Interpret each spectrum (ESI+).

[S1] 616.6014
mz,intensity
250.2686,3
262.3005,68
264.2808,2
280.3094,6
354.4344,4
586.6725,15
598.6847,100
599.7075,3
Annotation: Ion formula C41H78NO2+; adduct and structure open. A better scan would help confirm this. Some main peaks are unassigned, so the spectrum may be mixed. tR 1453 s.

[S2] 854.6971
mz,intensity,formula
184.0384,100,C11H6NO2+
185.0194,4,
671.6494,2,
794.6579,16,
795.6373,25,
824.8651,2,
836.7903,3,
Annotation: Tentative composition C50H97NO7P+. A better scan would help confirm this. (p = 0.71). tR 1448 s.

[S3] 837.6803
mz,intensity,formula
146.9819,10,C2H5NaO4P+
614.6242,2,
632.6351,2,
654.6166,100,
778.6086,43,C44H86NNaO6P+ loss of C3H9N
837.6865,18,C47H95N2NaO6P+ precursor
Annotation: Probably SM 42:1;O2, C47H95N2O6P, as [M+Na]+. (p = 0.83). tR 1465 s.

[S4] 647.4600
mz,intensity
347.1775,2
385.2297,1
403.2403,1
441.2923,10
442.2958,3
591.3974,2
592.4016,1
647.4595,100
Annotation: Neutral losses: C4H8 to 591.3974. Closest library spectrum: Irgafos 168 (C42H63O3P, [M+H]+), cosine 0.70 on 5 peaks; too weak to name it. tR 1480 s.

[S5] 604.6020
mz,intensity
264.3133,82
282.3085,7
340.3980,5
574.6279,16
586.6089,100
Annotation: Ion formula C40H78NO2+; adduct and structure open. A better scan would help confirm this. Some main peaks are unassigned, so the spectrum may be mixed. tR 1470 s.

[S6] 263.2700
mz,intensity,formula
104.9922,5,
132.1382,100,C7H18NO+ loss of C7H17NO
146.1541,2,
Annotation: Tentative composition C14H35N2O2+. (p = 0.74). tR 1493 s.

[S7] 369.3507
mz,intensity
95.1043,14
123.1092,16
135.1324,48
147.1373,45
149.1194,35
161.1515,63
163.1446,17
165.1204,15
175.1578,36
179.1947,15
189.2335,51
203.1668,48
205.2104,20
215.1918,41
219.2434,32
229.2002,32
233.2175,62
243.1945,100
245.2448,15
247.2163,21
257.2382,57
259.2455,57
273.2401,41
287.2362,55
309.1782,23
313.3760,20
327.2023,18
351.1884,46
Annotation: Fragments with one fitting formula: 147.1373 C8H19O2+. tR 1496 s.

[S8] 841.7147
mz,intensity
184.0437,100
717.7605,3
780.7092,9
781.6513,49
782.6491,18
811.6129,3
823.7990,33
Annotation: Tentative composition C49H98N2O6P+. A better scan would help confirm this. tR 1462 s.

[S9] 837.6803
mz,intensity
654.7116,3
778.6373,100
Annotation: Ion formula C47H95N2NaO6P+; adduct and structure open. A better scan would help confirm this. tR 1465 s.

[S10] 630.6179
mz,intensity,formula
250.2533,14,C17H32N+
252.2690,3,
262.2529,100,C18H32N+
263.2563,12,
264.2683,20,C18H34N+
265.2719,2,
280.2635,23,C18H34NO+
281.2670,3,
282.2790,5,C18H36NO+
368.3889,3,
612.6088,2,
Annotation: Tentatively the lipid Cer 42:2;O2 (C42H81NO3, [M+H-H2O]+). (p = 0.65). tR 1476 s.

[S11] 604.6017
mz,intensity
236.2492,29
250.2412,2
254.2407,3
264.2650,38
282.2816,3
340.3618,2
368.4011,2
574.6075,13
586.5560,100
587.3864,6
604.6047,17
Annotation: Ion formula C40H78NO2+; adduct and structure open. A better scan would help confirm this. Some main peaks are unassigned, so the spectrum may be mixed. tR 1481 s.

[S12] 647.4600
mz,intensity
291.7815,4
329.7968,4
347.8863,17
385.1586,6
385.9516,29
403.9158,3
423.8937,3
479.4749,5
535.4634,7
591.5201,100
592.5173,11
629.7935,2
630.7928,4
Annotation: Ion formula C42H64O3P+; adduct and structure open. A better scan would help confirm this. tR 1480 s.

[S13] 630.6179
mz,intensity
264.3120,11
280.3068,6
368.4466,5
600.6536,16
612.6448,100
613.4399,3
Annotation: Reads as inorganic or metal-containing ion. (p = 0.80). tR 1477 s.

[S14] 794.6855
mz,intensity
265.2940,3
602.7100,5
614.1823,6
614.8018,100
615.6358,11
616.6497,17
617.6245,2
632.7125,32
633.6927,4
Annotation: Ion formula C48H92NO7+; adduct and structure open. A better scan would help confirm this. Some main peaks are unassigned, so the spectrum may be mixed. tR 1466 s.

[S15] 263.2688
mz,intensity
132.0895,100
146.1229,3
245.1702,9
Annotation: Tentative composition C14H35N2O2+. A better scan would help confirm this. tR 1481 s.

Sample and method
Organism or sample type: Homo sapiens
Mass spectrometer: LTQ Velos ETD
Method: LC-MS/MS lipidomics positive mode
Clinical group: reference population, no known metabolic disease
Material: blood plasma
Data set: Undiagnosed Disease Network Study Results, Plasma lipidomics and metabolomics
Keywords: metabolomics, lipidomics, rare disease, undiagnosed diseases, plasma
